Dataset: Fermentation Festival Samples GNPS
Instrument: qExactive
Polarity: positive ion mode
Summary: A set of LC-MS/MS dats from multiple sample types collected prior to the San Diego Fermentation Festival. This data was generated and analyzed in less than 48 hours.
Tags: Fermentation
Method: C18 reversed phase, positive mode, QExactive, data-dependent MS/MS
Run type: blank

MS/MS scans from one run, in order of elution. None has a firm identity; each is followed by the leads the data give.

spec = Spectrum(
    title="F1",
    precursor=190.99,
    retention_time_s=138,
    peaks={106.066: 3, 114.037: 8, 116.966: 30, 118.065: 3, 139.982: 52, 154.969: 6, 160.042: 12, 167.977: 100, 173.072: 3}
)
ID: Likely inorganic or metal-containing ion.

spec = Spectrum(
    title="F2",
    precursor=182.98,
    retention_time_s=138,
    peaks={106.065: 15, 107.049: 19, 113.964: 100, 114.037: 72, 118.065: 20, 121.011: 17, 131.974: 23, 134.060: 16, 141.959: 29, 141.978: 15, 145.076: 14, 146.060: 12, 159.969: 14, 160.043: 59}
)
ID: Likely inorganic or metal-containing ion. A better scan would help confirm this.

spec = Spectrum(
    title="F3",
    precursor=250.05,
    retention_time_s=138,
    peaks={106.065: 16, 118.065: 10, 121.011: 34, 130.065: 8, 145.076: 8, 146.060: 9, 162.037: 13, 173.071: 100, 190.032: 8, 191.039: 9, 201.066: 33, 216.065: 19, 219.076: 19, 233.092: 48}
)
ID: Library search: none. No confident formula. Low-mass fragments fit 145.076 C9H9N2+.

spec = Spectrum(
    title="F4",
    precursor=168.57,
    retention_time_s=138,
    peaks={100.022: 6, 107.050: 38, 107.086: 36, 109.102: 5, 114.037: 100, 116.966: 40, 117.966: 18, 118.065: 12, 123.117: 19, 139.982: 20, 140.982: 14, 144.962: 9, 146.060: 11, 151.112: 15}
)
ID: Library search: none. No confident formula.

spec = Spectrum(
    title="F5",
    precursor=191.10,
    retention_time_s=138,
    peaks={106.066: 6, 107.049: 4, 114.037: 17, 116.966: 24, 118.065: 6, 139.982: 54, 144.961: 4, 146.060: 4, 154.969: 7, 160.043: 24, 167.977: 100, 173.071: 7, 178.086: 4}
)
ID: Likely inorganic or metal-containing ion.

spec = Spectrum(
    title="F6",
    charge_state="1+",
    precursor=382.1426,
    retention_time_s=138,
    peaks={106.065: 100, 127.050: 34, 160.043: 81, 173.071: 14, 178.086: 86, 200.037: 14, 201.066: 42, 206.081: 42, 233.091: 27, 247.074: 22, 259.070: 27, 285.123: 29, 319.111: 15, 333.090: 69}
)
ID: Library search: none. No confident formula. Low-mass fragments fit 127.050 C5H7N2O2+, 106.065 C7H8N+.

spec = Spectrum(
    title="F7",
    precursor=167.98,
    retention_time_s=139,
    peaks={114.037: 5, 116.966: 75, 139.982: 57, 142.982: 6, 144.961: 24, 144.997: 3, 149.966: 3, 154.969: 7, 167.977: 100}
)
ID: Likely inorganic or metal-containing ion.

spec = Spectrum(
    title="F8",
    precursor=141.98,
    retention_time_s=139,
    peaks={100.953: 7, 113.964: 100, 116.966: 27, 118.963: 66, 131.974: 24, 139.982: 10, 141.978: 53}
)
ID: Likely inorganic or metal-containing ion.
